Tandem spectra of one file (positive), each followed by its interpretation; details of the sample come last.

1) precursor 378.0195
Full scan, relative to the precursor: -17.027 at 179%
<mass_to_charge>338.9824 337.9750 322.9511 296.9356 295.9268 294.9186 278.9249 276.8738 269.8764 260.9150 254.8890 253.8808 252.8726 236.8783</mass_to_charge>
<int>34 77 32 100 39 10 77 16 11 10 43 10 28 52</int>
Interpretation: Likely inorganic or metal-containing ion. Confidence 0.80. RT = 57.2 min Collision energy 30.

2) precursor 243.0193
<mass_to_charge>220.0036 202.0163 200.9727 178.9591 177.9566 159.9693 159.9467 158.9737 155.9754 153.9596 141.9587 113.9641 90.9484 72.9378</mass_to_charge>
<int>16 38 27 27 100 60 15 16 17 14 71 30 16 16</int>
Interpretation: Likely inorganic or metal-containing ion. Confidence 0.80. RT = 57.0 min Collision energy 30.

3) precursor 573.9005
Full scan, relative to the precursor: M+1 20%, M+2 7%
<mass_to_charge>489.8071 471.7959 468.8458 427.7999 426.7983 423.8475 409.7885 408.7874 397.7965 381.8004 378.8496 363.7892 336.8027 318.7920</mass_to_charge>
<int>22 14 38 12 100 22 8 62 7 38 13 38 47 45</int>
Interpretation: Likely inorganic or metal-containing ion. Confidence 0.80. RT = 57.2 min Collision energy 30.

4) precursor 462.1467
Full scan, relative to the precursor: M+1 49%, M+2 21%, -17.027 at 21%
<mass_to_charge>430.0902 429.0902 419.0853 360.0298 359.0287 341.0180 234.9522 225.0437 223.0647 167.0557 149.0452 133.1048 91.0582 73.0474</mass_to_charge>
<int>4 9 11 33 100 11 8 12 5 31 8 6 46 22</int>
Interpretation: Likely siloxane background ion. Confidence 0.95. RT = 56.9 min Collision energy 30.

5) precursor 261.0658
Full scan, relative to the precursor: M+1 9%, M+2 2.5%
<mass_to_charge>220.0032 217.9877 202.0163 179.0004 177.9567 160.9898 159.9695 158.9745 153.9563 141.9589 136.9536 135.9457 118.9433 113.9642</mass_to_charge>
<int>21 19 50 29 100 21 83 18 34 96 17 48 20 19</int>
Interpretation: Likely iron adduct ion: FeC9H19NO4+. Confidence 0.83. RT = 56.8 min Collision energy 30.

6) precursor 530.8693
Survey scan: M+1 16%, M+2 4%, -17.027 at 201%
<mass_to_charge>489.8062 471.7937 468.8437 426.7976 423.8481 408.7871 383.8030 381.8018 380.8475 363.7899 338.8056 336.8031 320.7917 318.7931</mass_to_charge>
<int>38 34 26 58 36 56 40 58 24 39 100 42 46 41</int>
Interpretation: Likely inorganic or metal-containing ion. Confidence 0.80. RT = 56.9 min Collision energy 30.

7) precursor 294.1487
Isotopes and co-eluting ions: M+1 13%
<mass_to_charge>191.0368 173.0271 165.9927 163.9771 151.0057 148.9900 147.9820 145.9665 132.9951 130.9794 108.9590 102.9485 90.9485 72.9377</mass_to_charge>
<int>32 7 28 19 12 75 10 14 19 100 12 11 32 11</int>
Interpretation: Likely iron adduct ion: FeC12H30O4+. Confidence 0.83. RT = 56.8 min Collision energy 30.

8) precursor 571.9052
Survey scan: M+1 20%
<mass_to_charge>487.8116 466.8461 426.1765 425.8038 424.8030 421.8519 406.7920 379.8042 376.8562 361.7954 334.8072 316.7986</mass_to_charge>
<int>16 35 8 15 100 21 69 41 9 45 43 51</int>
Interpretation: Likely inorganic or metal-containing ion. Confidence 0.80. RT = 57.1 min Collision energy 30.

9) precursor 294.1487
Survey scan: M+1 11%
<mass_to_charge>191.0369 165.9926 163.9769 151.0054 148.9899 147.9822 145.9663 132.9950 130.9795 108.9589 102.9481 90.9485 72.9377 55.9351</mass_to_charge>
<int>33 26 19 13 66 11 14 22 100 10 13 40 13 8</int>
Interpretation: Likely iron adduct ion: FeC12H30O4+. Confidence 0.83. RT = 57.1 min Collision energy 30.

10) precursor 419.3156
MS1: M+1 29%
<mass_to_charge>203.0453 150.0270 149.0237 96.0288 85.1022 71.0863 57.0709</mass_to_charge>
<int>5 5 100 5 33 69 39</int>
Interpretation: Tentatively Diisononyl phthalate, CC(C)CCCCCCOC(=O)c1ccccc1C(=O)OCCCCCCC(C)C or a related isomer (C26H42O4, [M+H]+). Likely class: Benzene and substituted derivatives. A better scan would help confirm this. Confidence 0.52. RT = 57.3 min Collision energy 30.
Candidates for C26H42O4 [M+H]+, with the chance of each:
Diisononyl phthalate, CC(C)CCCCCCOC(=O)c1ccccc1C(=O)OCCCCCCC(C)C 0.52
2-O-pentadecyl 1-O-propyl benzene-1,2-dicarboxylate, CCCCCCCCCCCCCCCOC(=O)c1ccccc1C(=O)OCCC 0.07
Bis(3,5,5-trimethylhexyl) phthalate, CC(CCOC(=O)c1ccccc1C(=O)OCCC(C)CC(C)(C)C)CC(C)(C)C 0.04
Dinonyl phthalate, CCCCCCCCCOC(=O)c1ccccc1C(=O)OCCCCCCCCC 0.03
none of these 0.34

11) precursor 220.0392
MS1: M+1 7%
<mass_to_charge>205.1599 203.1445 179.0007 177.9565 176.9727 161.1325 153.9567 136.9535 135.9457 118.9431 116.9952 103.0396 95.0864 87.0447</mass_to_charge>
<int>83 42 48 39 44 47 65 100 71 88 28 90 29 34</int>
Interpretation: Likely iron adduct ion: FeC7H16O4+. Confidence 0.63. RT = 57.2 min Collision energy 30.

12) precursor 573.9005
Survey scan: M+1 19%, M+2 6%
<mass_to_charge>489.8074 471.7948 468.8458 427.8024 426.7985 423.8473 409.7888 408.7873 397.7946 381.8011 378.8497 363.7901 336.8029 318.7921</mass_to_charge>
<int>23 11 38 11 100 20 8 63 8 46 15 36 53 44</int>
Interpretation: Likely inorganic or metal-containing ion. Confidence 0.80. RT = 56.9 min Collision energy 30.

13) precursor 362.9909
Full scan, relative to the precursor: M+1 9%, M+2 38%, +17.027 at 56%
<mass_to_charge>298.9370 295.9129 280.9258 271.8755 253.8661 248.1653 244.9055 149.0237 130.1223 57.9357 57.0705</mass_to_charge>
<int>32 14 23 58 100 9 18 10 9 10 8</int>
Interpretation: Likely inorganic or metal-containing ion. Confidence 0.80. RT = 56.9 min Collision energy 30.

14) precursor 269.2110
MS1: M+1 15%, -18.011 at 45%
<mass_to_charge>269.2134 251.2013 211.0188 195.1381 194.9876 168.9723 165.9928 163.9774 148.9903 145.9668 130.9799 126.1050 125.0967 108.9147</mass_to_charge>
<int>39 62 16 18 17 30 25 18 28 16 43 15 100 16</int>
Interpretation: Precursor loses H2O to 251.2013. The ion is C16H29O3+. Another ion of the same compound would help confirm this. RT = 57.1 min Collision energy 30.

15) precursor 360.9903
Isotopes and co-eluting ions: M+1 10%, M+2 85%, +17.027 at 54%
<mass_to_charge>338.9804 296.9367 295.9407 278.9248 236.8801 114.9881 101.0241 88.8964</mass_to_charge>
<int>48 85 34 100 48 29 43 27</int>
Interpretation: Likely inorganic or metal-containing ion. Confidence 0.80. RT = 56.9 min Collision energy 30.

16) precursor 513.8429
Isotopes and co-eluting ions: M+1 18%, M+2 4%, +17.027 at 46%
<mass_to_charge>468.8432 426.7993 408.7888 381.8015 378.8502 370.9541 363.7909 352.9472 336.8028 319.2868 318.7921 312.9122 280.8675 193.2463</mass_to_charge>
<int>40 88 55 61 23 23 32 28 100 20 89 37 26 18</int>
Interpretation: Likely inorganic or metal-containing ion. Confidence 0.80. RT = 57.1 min Collision energy 30.

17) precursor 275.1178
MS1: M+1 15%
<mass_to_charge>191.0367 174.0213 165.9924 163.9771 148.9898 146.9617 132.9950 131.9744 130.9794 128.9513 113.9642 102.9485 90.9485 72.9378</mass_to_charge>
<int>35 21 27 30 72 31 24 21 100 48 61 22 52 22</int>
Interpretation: Likely iron adduct ion: FeC11H25NO3+. Confidence 0.91. RT = 57.2 min Collision energy 30.

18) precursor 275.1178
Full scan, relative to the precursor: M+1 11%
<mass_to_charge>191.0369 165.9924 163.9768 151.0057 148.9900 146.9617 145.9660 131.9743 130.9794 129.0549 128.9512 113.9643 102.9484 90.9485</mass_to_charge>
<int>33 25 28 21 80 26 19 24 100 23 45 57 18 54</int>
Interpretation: Likely iron adduct ion: FeC11H25NO3+. Confidence 0.91. RT = 56.9 min Collision energy 30.

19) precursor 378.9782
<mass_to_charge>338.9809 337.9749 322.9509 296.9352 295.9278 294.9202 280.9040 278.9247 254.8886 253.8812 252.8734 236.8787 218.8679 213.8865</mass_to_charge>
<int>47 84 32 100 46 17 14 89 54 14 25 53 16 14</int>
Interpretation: Likely inorganic or metal-containing ion. Confidence 0.80. The spectrum may be mixed. RT = 57.1 min Collision energy 30.

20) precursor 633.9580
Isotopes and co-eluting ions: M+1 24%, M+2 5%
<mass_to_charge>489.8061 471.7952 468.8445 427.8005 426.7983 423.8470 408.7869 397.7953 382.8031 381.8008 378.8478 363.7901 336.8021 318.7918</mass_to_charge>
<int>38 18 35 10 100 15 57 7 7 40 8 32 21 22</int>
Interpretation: Likely inorganic or metal-containing ion. Confidence 0.80. RT = 56.9 min Collision energy 30.

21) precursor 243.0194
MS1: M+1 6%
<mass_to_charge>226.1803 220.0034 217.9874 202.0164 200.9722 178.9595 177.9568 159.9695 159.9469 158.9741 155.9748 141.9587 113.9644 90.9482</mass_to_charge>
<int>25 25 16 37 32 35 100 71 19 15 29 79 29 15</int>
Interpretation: Likely inorganic or metal-containing ion. Confidence 0.80. RT = 57.3 min Collision energy 30.

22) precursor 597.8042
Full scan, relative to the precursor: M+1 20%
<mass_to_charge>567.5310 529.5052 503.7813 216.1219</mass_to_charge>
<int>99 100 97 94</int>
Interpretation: Likely inorganic or metal-containing ion. Confidence 0.65. RT = 57.0 min Collision energy 30.

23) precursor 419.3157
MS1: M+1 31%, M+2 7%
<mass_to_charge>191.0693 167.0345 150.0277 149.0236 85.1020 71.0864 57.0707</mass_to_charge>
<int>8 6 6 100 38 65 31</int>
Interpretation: Fragments: 149.0236 C8H5O3+, 85.1020 C6H13+, 71.0864 C5H11+. Ion C26H43O4+, likely [M+H]+ of C26H42O4; structure open. Likely class: Benzene and substituted derivatives. Confidence 0.99. RT = 57.0 min Collision energy 30.
Candidates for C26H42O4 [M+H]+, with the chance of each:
Diisononyl phthalate, CC(C)CCCCCCOC(=O)c1ccccc1C(=O)OCCCCCCC(C)C 0.30
Bis(3,5,5-trimethylhexyl) phthalate, CC(CCOC(=O)c1ccccc1C(=O)OCCC(C)CC(C)(C)C)CC(C)(C)C 0.05
bis(2,4-dimethylheptyl) benzene-1,2-dicarboxylate, CCCC(C)CC(C)COC(=O)c1ccccc1C(=O)OCC(C)CC(C)CCC 0.03
none of these 0.62

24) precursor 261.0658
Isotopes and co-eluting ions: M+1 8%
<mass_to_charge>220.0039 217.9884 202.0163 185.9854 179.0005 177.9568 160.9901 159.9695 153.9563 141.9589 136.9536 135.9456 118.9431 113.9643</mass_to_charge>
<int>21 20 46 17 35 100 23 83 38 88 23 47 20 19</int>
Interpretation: Likely iron adduct ion: FeC9H19NO4+. Confidence 0.83. RT = 57.1 min Collision energy 30.

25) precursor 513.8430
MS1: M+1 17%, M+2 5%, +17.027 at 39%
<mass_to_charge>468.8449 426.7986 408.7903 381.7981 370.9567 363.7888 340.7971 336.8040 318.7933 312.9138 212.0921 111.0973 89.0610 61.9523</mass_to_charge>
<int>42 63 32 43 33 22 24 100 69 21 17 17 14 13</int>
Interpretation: Likely inorganic or metal-containing ion. Confidence 0.80. RT = 56.8 min Collision energy 30.

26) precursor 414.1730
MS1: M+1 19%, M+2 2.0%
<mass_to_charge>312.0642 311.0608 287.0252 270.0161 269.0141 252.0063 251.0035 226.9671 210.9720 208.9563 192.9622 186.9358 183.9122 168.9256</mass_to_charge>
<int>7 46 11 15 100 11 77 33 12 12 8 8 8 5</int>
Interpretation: Likely iron adduct ion: FeC16H38O6S+. Confidence 0.77. RT = 57.2 min Collision energy 30.

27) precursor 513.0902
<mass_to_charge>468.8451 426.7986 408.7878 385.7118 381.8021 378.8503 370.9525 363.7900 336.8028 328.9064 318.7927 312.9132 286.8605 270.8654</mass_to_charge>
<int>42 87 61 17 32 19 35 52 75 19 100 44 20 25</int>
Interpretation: Likely inorganic or metal-containing ion. Confidence 0.80. The spectrum may be mixed. RT = 57.1 min Collision energy 30.

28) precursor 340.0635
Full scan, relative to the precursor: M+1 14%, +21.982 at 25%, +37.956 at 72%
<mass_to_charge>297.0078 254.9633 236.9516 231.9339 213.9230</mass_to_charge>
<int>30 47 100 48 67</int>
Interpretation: Likely inorganic or metal-containing ion. Confidence 0.80. RT = 57.1 min Collision energy 30.

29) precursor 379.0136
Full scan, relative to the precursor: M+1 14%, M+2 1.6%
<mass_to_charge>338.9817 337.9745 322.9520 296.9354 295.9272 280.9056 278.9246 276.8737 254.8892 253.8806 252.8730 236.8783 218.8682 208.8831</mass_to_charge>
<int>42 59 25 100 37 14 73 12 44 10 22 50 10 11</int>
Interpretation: Likely inorganic or metal-containing ion. Confidence 0.80. RT = 57.3 min Collision energy 30.

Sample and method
Species named by the depositors: Reticulitermes speratus
Mass spectrometer: Q Exactive
Sample: tissue: Primary king midgut content; isolate: PKMC_MT548; organism: Reticulitermes speratus
